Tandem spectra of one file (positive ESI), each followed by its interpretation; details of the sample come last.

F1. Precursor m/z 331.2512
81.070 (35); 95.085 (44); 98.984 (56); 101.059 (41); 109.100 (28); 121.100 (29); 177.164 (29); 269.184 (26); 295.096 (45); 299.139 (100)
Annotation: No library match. Formula: undetermined. By mass alone: 81.070 C6H9+.

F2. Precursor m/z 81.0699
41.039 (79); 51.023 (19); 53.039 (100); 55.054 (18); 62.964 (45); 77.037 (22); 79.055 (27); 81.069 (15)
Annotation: Ion formula probably C6H9+. May be an in-source fragment.
Peaks:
41.039: C3H5+ loss of C3H4
51.023: C4H3+ loss of C2H6
53.039: C4H5+ loss of C2H4
55.054: C4H7+ loss of C2H2
81.069: C6H9+ precursor

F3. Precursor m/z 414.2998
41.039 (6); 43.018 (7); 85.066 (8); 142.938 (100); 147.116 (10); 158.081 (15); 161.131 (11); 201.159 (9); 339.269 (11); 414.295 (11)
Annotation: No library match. Formula: undetermined. Neutral losses: C2H5NO2 to 339.269. By mass alone: 158.081 C7H12NO3+, 85.066 C5H9O+, 43.018 C2H3O+, 41.039 C3H5+.

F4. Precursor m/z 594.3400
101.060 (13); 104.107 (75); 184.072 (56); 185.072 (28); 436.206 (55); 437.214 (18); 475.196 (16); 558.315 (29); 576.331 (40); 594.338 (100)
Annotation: Ion formula probably C28H53NO10P+.
Peaks:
101.060: C5H9O2+
104.107: C5H14NO+
184.072: C5H15NO4P+
436.206: C19H35NO8P+ loss of C9H18O2
558.315: C28H49NO8P+ loss of 2 H2O
576.331: C28H51NO9P+ loss of H2O
594.338: C28H53NO10P+ precursor

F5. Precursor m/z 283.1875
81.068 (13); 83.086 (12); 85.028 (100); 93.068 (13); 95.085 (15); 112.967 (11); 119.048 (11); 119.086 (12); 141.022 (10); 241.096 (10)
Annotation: Ion formula probably C16H27O4+. This spectrum alone may not be enough to confirm it.
Peaks:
83.086: C6H11+
85.028: C4H5O2+ loss of C12H22O2
95.085: C7H11+ loss of C9H16O4
119.048: C8H7O+ loss of C8H20O3
119.086: C9H11+ loss of C7H16O4

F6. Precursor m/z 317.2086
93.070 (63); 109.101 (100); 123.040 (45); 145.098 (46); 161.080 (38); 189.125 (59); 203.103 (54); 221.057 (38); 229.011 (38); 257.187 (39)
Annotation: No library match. Formula: undetermined. Neutral losses: C2H4O2 to 257.187. By mass alone: 109.101 C8H13+, 93.070 C7H9+.

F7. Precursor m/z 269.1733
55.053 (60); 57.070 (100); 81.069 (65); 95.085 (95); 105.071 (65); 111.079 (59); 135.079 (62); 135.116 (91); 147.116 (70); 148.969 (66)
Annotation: Ion formula probably C15H25O4+.
Peaks:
55.053: C4H7+
57.070: C4H9+
81.069: C6H9+ loss of C9H16O4
95.085: C7H11+ loss of C8H14O4
105.071: C8H9+ loss of C7H16O4
135.079: C9H11O+ loss of C6H14O3
135.116: C10H15+ loss of C5H10O4
147.116: C11H15+ loss of C4H10O4

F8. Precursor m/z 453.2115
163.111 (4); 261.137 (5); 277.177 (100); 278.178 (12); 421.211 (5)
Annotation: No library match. Candidate ion formulas, none certain: C24H29N4O5+ 0.11. Neutral losses: C6H8O6 to 277.177.

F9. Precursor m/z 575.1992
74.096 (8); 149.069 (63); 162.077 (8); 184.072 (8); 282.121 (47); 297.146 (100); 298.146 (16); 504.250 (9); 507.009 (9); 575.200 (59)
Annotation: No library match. Candidate ion formulas, none certain: C29H32N2NaO9+ 0.11. By mass alone: 74.096 C4H12N+.

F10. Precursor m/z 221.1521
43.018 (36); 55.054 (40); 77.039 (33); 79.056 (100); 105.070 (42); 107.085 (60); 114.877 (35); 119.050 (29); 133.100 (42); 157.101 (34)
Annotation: Ion formula probably C14H21O2+.

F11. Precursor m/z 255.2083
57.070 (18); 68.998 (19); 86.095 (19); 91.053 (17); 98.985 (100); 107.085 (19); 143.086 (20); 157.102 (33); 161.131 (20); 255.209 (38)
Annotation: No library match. Formula: undetermined. By mass alone: 107.085 C8H11+, 57.070 C4H9+.

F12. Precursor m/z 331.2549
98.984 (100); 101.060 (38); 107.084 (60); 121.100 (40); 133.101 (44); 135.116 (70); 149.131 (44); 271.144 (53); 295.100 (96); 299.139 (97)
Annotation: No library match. Formula: undetermined.

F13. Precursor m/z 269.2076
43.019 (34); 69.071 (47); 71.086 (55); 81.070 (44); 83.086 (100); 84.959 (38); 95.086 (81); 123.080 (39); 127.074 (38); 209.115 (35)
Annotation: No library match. Formula: undetermined. By mass alone: 83.086 C6H11+, 71.086 C5H11+, 43.019 C2H3O+.

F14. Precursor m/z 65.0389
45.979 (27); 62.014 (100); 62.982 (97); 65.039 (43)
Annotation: Ion formula C5H5+; adduct and structure open. May be an in-source fragment.

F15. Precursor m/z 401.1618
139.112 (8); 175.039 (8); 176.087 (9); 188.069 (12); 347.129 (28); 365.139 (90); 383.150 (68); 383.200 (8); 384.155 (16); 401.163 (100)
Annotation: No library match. Candidate ion formulas, none certain: C20H22FN4O4+ 0.85; C19H29O7S+ 0.11. The first would be C20H21FN4O4 as [M+H]+. Under C20H22FN4O4+: assigned ions: 383.150 C20H20FN4O3+, 365.139 C20H18FN4O2+, 347.129 C20H16FN4O+, 176.087 C11H11FN+, 139.112 C9H15O+. Neutral losses: H2O to 383.150, 2 H2O to 365.139, 3 H2O to 347.129.

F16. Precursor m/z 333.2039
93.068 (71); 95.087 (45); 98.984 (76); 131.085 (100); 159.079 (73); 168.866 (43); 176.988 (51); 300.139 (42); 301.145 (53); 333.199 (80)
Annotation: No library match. Formula: undetermined.

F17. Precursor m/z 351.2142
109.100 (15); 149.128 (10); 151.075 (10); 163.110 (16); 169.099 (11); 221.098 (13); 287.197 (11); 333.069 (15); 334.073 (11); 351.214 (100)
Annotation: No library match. Formula: undetermined. Neutral losses: CH2O2 + H2O to 287.197.

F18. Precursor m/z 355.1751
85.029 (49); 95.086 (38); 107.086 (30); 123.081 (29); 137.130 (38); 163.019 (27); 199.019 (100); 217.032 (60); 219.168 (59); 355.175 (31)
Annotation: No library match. Formula: undetermined. By mass alone: 107.086 C8H11+, 95.086 C7H11+, 85.029 C4H5O2+.

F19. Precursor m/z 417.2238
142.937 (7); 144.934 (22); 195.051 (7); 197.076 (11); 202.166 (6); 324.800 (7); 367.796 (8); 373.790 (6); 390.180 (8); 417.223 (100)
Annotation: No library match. Formula: undetermined.

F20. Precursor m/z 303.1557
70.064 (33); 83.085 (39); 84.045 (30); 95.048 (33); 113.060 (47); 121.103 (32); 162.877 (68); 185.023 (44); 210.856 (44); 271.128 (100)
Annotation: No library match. Formula: undetermined. Neutral losses: CH4O to 271.128. By mass alone: 84.045 C4H6NO+, 83.085 C6H11+. Possible markers: 84.045 (glutamate or glutamine fragment).

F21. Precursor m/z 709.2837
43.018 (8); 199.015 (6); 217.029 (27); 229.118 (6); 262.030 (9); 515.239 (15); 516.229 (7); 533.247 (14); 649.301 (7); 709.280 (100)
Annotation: Ion formula probably C36H46NaO13+.
Peaks:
43.018: C2H3O+
229.118: C13H18NaO2+
533.247: C30H38NaO7+ loss of C6H8O6
709.280: C36H46NaO13+ precursor

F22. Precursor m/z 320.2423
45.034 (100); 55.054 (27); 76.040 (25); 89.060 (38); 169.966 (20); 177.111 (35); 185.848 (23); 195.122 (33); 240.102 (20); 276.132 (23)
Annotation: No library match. Candidate ion formulas, none certain: C16H34NO5+ 0.51. Under C16H34NO5+: fragments: 195.122 C8H19O5+, 177.111 C8H17O4+, 89.060 C4H9O2+, 55.054 C4H7+, 45.034 C2H5O+.

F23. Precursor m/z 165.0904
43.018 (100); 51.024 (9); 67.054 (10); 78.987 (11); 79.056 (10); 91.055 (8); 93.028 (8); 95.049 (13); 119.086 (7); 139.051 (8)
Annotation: Likely formula C10H12O2 ([M+H]+, ion C10H13O2+).
Peaks:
43.018: C2H3O+ loss of C8H10O
67.054: C5H7+ loss of C5H6O2
91.055: C7H7+ loss of C3H6O2
95.049: C6H7O+ loss of C4H6O
119.086: C9H11+ loss of CH2O2

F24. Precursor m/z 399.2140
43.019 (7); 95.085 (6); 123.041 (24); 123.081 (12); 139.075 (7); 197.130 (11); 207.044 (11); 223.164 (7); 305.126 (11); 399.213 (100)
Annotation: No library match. Formula: undetermined. By mass alone: 95.085 C7H11+.

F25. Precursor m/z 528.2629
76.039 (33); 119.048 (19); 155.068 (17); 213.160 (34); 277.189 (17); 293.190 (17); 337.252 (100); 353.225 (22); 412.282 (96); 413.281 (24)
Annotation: Likely formula C26H41NO8S ([M+H]+, ion C26H42NO8S+).
Peaks:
76.039: C2H6NO2+
119.048: C8H7O+
337.252: C24H33O+ loss of C2H9NO7S

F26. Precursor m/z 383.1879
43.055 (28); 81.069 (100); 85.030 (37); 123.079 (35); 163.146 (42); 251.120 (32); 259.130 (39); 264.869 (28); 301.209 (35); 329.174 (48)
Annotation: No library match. Formula: undetermined. By mass alone: 43.055 C3H7+.

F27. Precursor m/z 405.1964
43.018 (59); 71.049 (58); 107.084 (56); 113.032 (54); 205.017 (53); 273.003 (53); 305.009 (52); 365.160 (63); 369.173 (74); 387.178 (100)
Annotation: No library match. Formula: undetermined. By mass alone: 43.018 C2H3O+.

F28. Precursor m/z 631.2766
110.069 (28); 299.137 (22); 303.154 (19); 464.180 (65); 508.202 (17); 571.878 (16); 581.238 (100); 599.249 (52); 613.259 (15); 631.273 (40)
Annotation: Ion formula probably C34H39N4O8+.
Peaks:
299.137: C17H19N2O3+
303.154: C13H23N2O6+
464.180: C25H26N3O6+ loss of C9H13NO2
581.238: C33H33N4O6+ loss of CH6O2
599.249: C33H35N4O7+ loss of CH4O
631.273: C34H39N4O8+ precursor

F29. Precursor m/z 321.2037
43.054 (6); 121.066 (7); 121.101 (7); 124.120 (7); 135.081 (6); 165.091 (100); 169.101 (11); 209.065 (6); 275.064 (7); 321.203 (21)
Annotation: Tentatively 5'-Carboxy-alpha-chromanol, Cc1c(C)c2c(c(C)c1O)CCC(C)(CCCC(C)C(=O)O)O2 or a related isomer (C19H28O4, [M+H]+).
Peaks:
43.054: C3H7+
121.101: C9H13+
135.081: C9H11O+ loss of C10H18O3
165.091: C10H13O2+ loss of C9H16O2
169.101: C13H13+ loss of C6H16O4
321.203: C19H29O4+ precursor
Chance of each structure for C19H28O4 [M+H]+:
5'-Carboxy-alpha-chromanol, Cc1c(C)c2c(c(C)c1O)CCC(C)(CCCC(C)C(=O)O)O2, p=0.43
Cc1c(C)c2c(c(C)c1O)CCC(C)(CCC(=O)OC(C)C)O2, p=0.06
something else, p=0.51

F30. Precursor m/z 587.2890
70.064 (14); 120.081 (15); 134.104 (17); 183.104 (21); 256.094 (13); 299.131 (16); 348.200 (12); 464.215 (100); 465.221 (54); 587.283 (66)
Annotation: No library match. Formula: undetermined. By mass alone: 120.081 C8H10N+, 70.064 C4H8N+.

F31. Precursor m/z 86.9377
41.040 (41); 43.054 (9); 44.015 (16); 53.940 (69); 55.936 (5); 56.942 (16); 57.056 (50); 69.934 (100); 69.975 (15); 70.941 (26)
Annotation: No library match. Formula: undetermined.

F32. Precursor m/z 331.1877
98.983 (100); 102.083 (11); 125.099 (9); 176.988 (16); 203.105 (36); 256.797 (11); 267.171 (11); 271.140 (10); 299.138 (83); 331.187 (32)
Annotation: Ion formula probably C20H27O4+. This spectrum alone may not be enough to confirm it. Some main peaks are unassigned, so the spectrum may be mixed.

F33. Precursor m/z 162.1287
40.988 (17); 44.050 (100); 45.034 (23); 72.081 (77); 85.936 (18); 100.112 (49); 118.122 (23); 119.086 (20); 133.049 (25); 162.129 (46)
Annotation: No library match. Formula: undetermined. By mass alone: 119.086 C9H11+, 44.050 C2H6N+.

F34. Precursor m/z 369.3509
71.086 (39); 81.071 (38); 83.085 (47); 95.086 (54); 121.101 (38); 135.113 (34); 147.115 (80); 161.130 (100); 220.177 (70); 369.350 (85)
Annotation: Ion formula C27H45+; adduct and structure open. Some main peaks are unassigned, so the spectrum may be mixed.

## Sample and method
Sample origin: Homo sapiens
Acquired on: 6545 Q-TOF LC/MS
Title: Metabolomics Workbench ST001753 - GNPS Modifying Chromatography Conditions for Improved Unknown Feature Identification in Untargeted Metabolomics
Keywords: GNPS
